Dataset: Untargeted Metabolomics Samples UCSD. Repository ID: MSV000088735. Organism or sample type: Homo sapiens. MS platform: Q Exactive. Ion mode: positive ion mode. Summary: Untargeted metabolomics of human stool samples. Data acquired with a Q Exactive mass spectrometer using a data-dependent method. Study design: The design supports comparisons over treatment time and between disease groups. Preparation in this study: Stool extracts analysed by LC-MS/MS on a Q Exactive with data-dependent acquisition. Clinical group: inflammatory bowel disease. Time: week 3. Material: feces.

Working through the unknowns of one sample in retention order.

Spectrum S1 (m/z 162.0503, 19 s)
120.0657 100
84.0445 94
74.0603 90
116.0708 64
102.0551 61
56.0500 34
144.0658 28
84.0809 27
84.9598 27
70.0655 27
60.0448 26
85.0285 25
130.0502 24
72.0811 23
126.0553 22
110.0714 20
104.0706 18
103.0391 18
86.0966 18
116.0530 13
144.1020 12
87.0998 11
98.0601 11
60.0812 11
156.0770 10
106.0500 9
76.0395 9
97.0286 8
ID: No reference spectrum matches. Formula: undetermined. Small ions: 106.0500 C3H8NO3+, 84.0445 C4H6NO+, 76.0395 C2H6NO2+, 60.0448 C2H6NO+. Commonly read as 84.0445 (glutamate or glutamine fragment), though other structures fit.

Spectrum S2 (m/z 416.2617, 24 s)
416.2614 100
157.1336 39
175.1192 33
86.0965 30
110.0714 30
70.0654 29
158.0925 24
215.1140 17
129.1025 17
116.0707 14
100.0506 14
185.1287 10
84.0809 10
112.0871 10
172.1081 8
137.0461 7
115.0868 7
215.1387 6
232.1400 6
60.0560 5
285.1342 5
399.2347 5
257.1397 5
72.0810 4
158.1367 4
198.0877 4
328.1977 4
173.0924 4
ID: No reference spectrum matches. Tentative formulas, best first: C17H34N7O5+ (97% of fragment height). Neutral losses: NH3 to 399.2347. Small ions: 173.0924 C7H13N2O3+, 172.1081 C7H14N3O2+, 158.0925 C6H12N3O2+, 157.1336 C8H17N2O+, 137.0461 C5H5N4O+, 129.1025 C6H13N2O+, 116.0707 C5H10NO2+, 115.0868 C5H11N2O+, 112.0871 C5H10N3+, 110.0714 C5H8N3+, 100.0506 C3H6N3O+, 86.0965 C5H12N+, 84.0809 C5H10N+, 72.0810 C4H10N+, 70.0654 C4H8N+. Commonly read as 110.0714 (histidine immonium), 86.0965 (leucine or isoleucine immonium), 84.0809 (lysine or pipecolate immonium), though other structures fit.

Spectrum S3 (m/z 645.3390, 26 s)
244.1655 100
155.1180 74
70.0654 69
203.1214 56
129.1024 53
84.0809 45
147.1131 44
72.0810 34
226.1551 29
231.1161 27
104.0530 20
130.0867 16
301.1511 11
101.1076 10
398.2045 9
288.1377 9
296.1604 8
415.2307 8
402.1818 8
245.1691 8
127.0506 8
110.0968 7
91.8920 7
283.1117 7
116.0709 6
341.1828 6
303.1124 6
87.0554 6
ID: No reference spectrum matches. Formula: undetermined. Small ions: 155.1180 C8H15N2O+, 147.1131 C6H15N2O2+, 130.0867 C6H12NO2+, 129.1024 C6H13N2O+, 127.0506 C5H7N2O2+, 116.0709 C5H10NO2+, 110.0968 C7H12N+, 101.1076 C5H13N2+, 87.0554 C3H7N2O+, 84.0809 C5H10N+, 72.0810 C4H10N+, 70.0654 C4H8N+. Commonly read as 84.0809 (lysine or pipecolate immonium), 70.0654 (proline immonium), though other structures fit.

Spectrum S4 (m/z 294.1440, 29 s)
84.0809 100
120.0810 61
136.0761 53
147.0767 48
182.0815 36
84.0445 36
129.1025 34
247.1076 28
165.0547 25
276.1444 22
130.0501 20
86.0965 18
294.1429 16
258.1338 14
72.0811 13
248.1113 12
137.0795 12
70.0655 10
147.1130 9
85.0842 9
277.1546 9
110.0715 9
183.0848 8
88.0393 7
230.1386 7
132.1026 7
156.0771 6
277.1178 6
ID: Likely Phe-Gln, NC(=O)CCC(NC(=O)C(N)Cc1ccccc1)C(=O)O or a close isomer (C14H19N3O4, [M+H]+). Class: Carboxylic acids and derivatives.
Ranked candidates for C14H19N3O4 [M+H]+: Phe-Gln, NC(=O)CCC(NC(=O)C(N)Cc1ccccc1)C(=O)O: 0.39; other: 0.61
Peak assignments: 70.0655 C4H8N+; 72.0811 C4H10N+; 84.0445 C4H6NO+; 84.0809 C5H10N+; 86.0965 C5H12N+; 88.0393 C3H6NO2+; 110.0715 C5H8N3+ (loss of C9H12O4); 120.0810 C8H10N+ (loss of C6H10N2O4); 129.1025 C6H13N2O+ (loss of C8H7NO3); 130.0501 C5H8NO3+ (loss of C9H12N2O); 132.1026 C6H14NO2+ (loss of C8H6N2O2); 136.0761 C8H10NO+ (loss of C6H10N2O3); 147.0767 C5H11N2O3+ (loss of C9H9NO); 147.1130 C6H15N2O2+ (loss of C8H5NO2); 156.0771 C6H10N3O2+ (loss of C8H10O2); 165.0547 C9H9O3+ (loss of C5H11N3O); 182.0815 C9H12NO3+ (loss of C5H8N2O); 247.1076 C13H15N2O3+ (loss of CH5NO); 277.1178 C14H17N2O4+ (loss of NH3); 294.1429 C14H20N3O4+ precursor

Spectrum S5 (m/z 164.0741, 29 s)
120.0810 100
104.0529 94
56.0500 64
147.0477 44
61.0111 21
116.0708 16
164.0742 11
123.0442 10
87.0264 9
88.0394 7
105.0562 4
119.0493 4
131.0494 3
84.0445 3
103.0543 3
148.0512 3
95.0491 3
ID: Composition C6H14NO2S+; not identified further.
Peak assignments: 56.0500 C3H6N+ (loss of C3H8O2S); 61.0111 C2H5S+ (loss of C4H9NO2); 87.0264 C4H7S+ (loss of C2H7NO2); 88.0394 C3H6NO2+ (loss of C3H8S); 104.0529 C4H10NS+ (loss of C2H4O2); 116.0708 C5H10NO2+ (loss of CH4S); 147.0477 C6H11O2S+ (loss of NH3); 164.0742 C6H14NO2S+ precursor

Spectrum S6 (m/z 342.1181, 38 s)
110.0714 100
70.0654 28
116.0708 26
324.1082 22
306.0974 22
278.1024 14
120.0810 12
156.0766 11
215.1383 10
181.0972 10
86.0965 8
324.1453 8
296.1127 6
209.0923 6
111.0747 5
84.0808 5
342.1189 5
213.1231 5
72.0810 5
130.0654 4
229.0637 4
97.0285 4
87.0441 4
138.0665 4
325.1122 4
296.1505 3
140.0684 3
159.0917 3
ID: Likely formula C15H19NO8 ([M+H]+, ion C15H20NO8+). Class: Carboxylic acids and derivatives.
Ranked candidates for C15H19NO8 [M+H]+: O=C(O)C(Cc1ccccc1)NC(=O)C1OC(O)C(O)C(O)C1O (in silico): 0.13; other: 0.87
Peak assignments: 70.0654 C4H8N+; 72.0810 C4H10N+; 84.0808 C5H10N+; 86.0965 C5H12N+; 116.0708 C5H10NO2+; 120.0810 C8H10N+; 130.0654 C9H8N+; 278.1024 C14H16NO5+ (loss of CH2O2 + H2O); 296.1127 C14H18NO6+ (loss of CH2O2); 306.0974 C15H16NO6+ (loss of 2 H2O); 324.1082 C15H18NO7+ (loss of H2O); 342.1189 C15H20NO8+ precursor

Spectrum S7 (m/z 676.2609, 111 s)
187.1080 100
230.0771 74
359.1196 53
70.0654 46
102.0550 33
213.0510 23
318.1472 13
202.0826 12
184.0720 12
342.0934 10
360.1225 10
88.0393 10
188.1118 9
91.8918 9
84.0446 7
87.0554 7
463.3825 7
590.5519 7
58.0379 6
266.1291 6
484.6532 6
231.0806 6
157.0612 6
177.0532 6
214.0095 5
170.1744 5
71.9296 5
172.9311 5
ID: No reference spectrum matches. Formula: undetermined. Small ions: 157.0612 C6H9N2O3+, 102.0550 C4H8NO2+, 88.0393 C3H6NO2+, 87.0554 C3H7N2O+, 84.0446 C4H6NO+, 70.0654 C4H8N+. Commonly read as 70.0654 (proline immonium), though other structures fit.

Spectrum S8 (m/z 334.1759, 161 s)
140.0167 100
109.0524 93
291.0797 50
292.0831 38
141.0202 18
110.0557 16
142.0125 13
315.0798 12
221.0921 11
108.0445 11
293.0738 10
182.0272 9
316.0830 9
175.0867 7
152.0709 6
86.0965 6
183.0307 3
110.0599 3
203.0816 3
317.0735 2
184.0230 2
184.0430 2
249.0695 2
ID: Composition C17H24N3O4+; not identified further. A better scan would help confirm this. Much of the strong signal is not assigned to this ion.

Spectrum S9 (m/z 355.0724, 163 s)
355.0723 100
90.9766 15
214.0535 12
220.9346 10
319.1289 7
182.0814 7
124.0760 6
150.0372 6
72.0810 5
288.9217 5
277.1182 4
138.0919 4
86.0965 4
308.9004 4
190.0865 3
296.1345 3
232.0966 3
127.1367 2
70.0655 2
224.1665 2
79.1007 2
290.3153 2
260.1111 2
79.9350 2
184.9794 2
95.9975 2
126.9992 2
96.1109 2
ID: Composition C16H16N2NaO4S+; not identified further. This ion alone may not settle the call.

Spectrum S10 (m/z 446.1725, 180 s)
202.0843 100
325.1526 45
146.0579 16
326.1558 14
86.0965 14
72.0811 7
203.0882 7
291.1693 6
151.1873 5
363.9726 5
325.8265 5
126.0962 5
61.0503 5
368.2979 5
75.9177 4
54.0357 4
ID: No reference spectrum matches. Formula: undetermined. Small ions: 86.0965 C5H12N+, 72.0811 C4H10N+.

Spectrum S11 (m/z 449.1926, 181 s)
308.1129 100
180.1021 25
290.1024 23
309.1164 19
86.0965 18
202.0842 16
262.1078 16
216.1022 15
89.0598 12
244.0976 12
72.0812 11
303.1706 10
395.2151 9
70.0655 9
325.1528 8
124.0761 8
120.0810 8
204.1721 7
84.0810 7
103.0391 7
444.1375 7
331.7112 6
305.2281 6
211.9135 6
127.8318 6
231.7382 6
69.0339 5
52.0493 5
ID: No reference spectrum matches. Tentative formulas, best first: C22H29N2O8+ (90% of fragment height). Small ions: 124.0761 C7H10NO+, 120.0810 C8H10N+, 103.0391 C4H7O3+, 89.0598 C4H9O2+, 86.0965 C5H12N+, 84.0810 C5H10N+, 72.0812 C4H10N+, 70.0655 C4H8N+, 69.0339 C4H5O+. Commonly read as 86.0965 (leucine or isoleucine immonium), though other structures fit.

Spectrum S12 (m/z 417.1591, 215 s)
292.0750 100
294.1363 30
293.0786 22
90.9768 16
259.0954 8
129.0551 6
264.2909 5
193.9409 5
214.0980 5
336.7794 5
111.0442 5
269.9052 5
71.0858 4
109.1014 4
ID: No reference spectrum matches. Tentative formulas, best first: C20H25N4O4S+ (62% of fragment height). Small ions: 129.0551 C6H9O3+.

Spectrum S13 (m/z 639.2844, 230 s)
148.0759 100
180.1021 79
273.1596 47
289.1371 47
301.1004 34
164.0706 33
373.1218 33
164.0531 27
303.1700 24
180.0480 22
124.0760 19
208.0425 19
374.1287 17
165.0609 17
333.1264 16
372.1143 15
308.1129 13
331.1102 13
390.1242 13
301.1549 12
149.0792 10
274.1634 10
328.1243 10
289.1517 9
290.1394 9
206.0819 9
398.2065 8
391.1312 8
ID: Ion formula probably C33H43N4O7S+.
Peak assignments: 124.0760 C7H10NO+; 148.0759 C9H10NO+; 164.0531 C9H10NS+; 164.0706 C9H10NO2+; 165.0609 C9H11NS+•; 180.0480 C9H10NOS+; 180.1021 C10H14NO2+; 206.0819 C11H12NO3+; 208.0425 C10H10NO2S+; 273.1596 C16H21N2O2+; 289.1371 C16H21N2OS+; 289.1517 C11H21N4O5+; 301.1004 C16H17N2O2S+; 303.1700 C17H23N2O3+; 308.1129 C15H18NO6+; 331.1102 C23H13N3+•; 372.1143 C19H20N2O4S+•; 373.1218 C19H21N2O4S+; 390.1242 C19H22N2O5S+•

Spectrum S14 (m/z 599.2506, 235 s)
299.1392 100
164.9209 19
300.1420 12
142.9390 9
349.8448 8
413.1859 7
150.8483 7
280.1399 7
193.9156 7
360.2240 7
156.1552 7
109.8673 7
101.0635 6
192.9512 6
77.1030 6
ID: Ion formula probably C33H35N4O7+.
Peak assignments: 280.1399 C11H22NO7+; 299.1392 C17H19N2O3+; 413.1859 C26H25N2O3+ (loss of C7H10N2O4)

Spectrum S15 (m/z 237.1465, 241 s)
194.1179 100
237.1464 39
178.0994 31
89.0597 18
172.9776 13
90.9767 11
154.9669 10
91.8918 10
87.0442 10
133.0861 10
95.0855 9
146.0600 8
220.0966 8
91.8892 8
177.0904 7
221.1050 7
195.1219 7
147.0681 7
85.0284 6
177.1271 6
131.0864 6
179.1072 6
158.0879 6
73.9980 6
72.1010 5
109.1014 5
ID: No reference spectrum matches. Formula: undetermined. Small ions: 133.0861 C6H13O3+, 95.0855 C7H11+, 89.0597 C4H9O2+, 87.0442 C4H7O2+, 85.0284 C4H5O2+. Commonly read as 89.0597 (polyethylene glycol unit), though other structures fit.
